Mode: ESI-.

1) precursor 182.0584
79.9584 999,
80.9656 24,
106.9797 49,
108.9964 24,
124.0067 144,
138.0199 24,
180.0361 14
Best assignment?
Tentative formulas, best first: C4H12N3O3S- (score 0.16, explains 70%). Retention 237 s.

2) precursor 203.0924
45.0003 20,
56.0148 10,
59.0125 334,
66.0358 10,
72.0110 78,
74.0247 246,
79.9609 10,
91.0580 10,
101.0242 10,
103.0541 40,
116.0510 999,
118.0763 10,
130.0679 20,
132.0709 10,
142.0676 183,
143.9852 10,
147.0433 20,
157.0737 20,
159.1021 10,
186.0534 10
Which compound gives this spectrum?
Tentative formulas, best first: C10H11N4O- (score 0.40, explains 65%). Retention 238 s.

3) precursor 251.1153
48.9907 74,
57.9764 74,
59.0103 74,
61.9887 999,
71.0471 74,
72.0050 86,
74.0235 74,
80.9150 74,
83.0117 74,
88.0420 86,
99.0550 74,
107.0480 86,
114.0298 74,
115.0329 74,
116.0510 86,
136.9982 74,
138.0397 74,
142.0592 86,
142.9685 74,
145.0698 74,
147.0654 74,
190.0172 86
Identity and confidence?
Low-mass fragments fit 88.0420 C3H6NO2-. Tentative formulas, best first: C11H15N4O3- (score 0.11, explains 47%). Retention 238 s.

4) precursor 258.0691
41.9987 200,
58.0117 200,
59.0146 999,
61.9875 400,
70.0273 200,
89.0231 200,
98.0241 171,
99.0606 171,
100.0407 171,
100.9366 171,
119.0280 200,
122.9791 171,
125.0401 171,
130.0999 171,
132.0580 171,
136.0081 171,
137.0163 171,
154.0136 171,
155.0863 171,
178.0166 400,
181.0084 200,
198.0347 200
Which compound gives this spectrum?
Low-mass fragments fit 59.0146 C2H3O2-. Retention 238 s.

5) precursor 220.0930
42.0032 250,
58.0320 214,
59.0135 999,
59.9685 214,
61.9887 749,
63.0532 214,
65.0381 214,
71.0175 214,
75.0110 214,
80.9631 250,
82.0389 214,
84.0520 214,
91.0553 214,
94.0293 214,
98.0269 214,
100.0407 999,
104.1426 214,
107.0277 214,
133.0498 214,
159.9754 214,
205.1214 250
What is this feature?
Low-mass fragments fit 59.0135 C2H3O2-. Tentative formulas, best first: C7H14N3O5- (score 0.21, explains 48%). Retention 239 s.

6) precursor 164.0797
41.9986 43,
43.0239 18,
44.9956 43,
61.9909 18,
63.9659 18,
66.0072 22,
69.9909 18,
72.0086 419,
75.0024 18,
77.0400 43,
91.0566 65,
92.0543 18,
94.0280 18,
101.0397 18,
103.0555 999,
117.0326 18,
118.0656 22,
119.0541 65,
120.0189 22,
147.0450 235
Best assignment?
Not annotated. Retention 242 s.

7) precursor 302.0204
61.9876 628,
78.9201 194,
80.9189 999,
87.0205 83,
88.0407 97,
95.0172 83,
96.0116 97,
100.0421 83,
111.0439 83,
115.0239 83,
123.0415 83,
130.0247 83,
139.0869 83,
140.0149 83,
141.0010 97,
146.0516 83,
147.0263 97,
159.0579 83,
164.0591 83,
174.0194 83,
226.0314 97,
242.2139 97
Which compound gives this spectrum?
Low-mass fragments fit 100.0421 C4H6NO2-, 88.0407 C3H6NO2-. Retention 242 s.

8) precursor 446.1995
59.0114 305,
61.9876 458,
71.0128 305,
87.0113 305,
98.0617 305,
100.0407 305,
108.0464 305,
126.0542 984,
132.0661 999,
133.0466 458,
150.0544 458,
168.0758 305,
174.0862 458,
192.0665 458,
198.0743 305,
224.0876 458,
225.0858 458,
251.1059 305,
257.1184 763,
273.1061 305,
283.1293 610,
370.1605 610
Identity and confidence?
Low-mass fragments fit 132.0661 C5H10NO3-, 71.0128 C3H3O2-. Retention 243 s.

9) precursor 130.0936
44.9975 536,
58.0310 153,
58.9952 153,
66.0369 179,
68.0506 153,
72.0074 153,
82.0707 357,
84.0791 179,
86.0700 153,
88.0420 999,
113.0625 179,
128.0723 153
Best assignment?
Unassigned. Retention 244 s.

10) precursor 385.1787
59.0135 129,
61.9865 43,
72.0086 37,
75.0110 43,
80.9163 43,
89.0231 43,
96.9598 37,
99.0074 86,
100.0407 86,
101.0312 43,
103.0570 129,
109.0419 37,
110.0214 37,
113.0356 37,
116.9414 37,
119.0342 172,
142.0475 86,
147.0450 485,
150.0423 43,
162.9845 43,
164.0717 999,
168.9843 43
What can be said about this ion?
Low-mass fragments fit 103.0570 C8H7-, 59.0135 C2H3O2-. Retention 245 s.

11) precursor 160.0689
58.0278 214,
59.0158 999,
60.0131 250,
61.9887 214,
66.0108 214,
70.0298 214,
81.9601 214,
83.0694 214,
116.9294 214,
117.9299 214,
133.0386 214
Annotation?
Unassigned. Retention 245 s.

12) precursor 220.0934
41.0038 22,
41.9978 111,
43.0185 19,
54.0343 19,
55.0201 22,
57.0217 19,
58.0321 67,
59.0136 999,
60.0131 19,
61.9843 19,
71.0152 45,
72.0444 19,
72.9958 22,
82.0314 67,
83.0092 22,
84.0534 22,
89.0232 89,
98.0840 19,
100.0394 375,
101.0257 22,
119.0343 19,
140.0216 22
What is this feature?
The ion is C7H14N3O5-. A better scan would help confirm this. Retention 245 s.
Fragment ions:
  82.0314 C4H4NO-
  71.0152 C3H3O2-
  59.0136 C2H3O2-
  41.9978 CNO-

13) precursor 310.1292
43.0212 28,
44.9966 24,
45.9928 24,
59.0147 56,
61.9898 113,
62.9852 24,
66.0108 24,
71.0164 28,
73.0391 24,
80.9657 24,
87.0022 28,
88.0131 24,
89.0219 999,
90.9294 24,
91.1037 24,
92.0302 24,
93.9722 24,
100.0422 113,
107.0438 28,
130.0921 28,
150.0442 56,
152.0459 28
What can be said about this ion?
Ion formula probably C15H20NO6-. Much of the strong signal is not assigned to this ion. Retention 246 s.

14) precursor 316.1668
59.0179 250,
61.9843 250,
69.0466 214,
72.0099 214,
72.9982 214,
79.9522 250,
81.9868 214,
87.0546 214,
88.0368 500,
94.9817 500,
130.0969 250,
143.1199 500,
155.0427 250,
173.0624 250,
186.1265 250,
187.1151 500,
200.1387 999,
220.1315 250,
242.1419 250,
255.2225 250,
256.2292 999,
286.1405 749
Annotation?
Low-mass fragments fit 72.0099 C2H2NO2-, 69.0466 C3H5N2-. Retention 247 s.

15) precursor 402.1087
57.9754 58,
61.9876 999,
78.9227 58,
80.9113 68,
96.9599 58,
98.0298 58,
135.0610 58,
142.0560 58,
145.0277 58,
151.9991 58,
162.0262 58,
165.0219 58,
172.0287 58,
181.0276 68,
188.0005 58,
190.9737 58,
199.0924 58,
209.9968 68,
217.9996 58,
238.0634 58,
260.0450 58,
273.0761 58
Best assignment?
Ion formula probably C21H21ClNO5-. Retention 247 s.
Fragment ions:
  209.9968 C9H5ClNO3-
  199.0924 C11H16ClO-
  181.0276 C6H10ClO4-
  165.0219 C8H5O4-

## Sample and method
Sample origin: Haliotis discus hannai
MS platform: ABI Sciex 5600 TripleTOF
Treatment: 31 °C acute heat for 3 hours
Material: hepatopancreas
Method: negative ion mode, HILIC
Acclimation: 30 °C for 62 days
Run details: chromatography: HILIC; Acquity UPLC BEH Amide (100 x 2.1mm, 1.7µm); heat exposure: group H exposure to 31°C for 3hours
Data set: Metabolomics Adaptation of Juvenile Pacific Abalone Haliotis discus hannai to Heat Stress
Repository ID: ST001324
